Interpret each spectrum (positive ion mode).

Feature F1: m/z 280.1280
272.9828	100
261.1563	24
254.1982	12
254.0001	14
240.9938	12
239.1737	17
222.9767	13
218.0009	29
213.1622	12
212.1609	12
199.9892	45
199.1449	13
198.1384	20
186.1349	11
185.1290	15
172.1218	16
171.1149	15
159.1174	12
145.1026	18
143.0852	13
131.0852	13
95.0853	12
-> Small ions: 95.0853 C7H11+. Formula: undetermined. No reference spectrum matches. Observed at 3.7 min.

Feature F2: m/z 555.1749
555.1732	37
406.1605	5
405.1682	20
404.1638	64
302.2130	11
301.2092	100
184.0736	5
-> Ranked ion formulas (unconfirmed): C26H32N2NaO8S+ (score 0.29, explains 87%). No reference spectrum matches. Observed at 7.5 min.

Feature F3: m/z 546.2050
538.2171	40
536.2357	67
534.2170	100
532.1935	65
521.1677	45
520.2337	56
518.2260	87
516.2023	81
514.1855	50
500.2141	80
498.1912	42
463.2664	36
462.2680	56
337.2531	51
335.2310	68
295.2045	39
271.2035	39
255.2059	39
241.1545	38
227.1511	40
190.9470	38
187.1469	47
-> Formula: undetermined. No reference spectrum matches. Observed at 3.8 min.

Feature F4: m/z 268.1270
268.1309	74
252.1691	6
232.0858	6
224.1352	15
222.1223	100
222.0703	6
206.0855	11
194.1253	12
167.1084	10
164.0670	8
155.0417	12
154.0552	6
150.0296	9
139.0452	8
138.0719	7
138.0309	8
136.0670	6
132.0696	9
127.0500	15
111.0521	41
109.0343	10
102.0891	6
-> Precursor loses CO2 to 224.1352, CH2O2 to 222.1223, C2H2O3 to 194.1253. Formula: undetermined. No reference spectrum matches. Observed at 3.0 min.

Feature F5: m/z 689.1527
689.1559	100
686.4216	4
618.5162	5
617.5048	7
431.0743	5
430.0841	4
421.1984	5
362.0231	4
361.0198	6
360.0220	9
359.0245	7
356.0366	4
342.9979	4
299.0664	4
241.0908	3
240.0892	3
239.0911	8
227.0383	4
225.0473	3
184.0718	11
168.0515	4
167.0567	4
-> Ranked ion formulas (unconfirmed): C22H34N4O19P+ (score 0.09, explains 85%). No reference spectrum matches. Observed at 10.4 min.

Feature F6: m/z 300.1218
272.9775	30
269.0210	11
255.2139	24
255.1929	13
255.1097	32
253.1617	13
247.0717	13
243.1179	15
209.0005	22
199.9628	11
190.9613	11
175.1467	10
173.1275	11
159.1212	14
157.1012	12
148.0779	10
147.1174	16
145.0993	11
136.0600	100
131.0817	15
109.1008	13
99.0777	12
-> Small ions: 157.1012 C12H13+, 109.1008 C8H13+. Formula: undetermined. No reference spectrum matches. Observed at 3.7 min.

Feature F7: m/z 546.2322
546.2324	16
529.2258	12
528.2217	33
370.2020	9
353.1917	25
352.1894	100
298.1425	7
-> Ion C28H36NO10+, likely [M+H]+ of C28H35NO10; structure open. Likely class: Phenanthrenes and derivatives. Confidence 0.89. Observed at 3.1 min.
Annotated peaks: 298.1425 C18H20NO3+ | 352.1894 C22H26NO3+ | 528.2217 C28H34NO9+ (H2O lost) | 546.2324 precursor

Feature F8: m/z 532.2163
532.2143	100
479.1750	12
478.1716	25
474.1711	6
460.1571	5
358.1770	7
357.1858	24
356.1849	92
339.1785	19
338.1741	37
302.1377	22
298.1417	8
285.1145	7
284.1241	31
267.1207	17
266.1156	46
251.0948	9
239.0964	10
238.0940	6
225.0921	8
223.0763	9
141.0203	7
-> Best ion formula, uncertain: C27H34NO10+. Confidence 0.56. Observed at 3.1 min.
Annotated peaks: 266.1156 C17H16NO2+ | 284.1241 C17H18NO3+ | 285.1145 C10H21O9+ | 298.1417 C18H20NO3+ | 302.1377 C17H20NO4+ | 338.1741 C21H24NO3+ | 339.1785 C18H27O6+ | 356.1849 C21H26NO4+ | 358.1770 C24H24NO2+ | 460.1571 C23H26NO9+ (C4H8O lost) | 474.1711 C24H28NO9+ (C3H6O lost) | 532.2143 precursor

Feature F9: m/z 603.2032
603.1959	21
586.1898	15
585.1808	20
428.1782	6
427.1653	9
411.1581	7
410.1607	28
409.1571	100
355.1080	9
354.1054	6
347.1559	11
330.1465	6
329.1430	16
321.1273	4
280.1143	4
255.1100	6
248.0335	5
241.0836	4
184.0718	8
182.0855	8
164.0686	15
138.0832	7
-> Best ion formula, uncertain: C28H36NaO13+. Confidence 0.80. Observed at 3.3 min.
Annotated peaks: 329.1430 C12H25O10+ | 409.1571 C22H26NaO6+ | 603.1959 precursor

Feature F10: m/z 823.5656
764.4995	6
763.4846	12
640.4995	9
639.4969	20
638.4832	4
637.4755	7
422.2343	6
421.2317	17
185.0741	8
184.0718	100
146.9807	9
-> Likely the lipid PC 38:6;O (C46H80NO9P, [M+H]+). The selected precursor is its M+1 isotope peak. Confidence 0.81. Observed at 8.2 min.

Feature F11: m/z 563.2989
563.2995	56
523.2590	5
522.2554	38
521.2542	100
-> Ranked ion formulas (unconfirmed): C34H43O7+ (score 0.24, explains 84%); C29H48NaO7S+ (score 0.16, explains 88%). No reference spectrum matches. Observed at 8.5 min.

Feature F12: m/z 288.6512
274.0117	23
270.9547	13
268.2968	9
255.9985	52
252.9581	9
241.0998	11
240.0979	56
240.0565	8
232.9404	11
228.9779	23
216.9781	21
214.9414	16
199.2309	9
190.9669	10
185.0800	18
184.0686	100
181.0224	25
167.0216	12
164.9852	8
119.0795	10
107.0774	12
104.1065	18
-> Formula: undetermined. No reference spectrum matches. Observed at 5.8 min.

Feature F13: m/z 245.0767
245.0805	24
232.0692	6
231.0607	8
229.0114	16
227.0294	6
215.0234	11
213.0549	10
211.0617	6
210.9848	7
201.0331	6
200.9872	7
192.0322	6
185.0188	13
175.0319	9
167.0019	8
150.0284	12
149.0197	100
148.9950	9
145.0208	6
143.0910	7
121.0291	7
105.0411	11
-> Tentatively Diethyl phthalate, CCOC(=O)c1ccccc1C(=O)OCC (C12H14O4, [M+Na]+). Likely class: Benzene and substituted derivatives. Confidence 0.58. Observed at 4.9 min.
Structure candidates for C12H14O4 [M+Na]+, most likely first: Diethyl phthalate, CCOC(=O)c1ccccc1C(=O)OCC 58% | propyl 2-acetyloxybenzoate, CCCOC(=O)c1ccccc1OC(C)=O 4% | not listed 38%
Annotated peaks: 149.0197 C6H6NaO3+ (C6H8O lost) | 185.0188 C9H6NaO3+ (C3H8O lost) | 231.0607 C11H12NaO4+ (CH2 lost)

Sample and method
Source given for the study: animalia
MS platform: maXis
Preparation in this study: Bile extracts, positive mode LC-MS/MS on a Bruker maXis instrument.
Method: positive mode LC-MS/MS, maXis
Material: bile
Title: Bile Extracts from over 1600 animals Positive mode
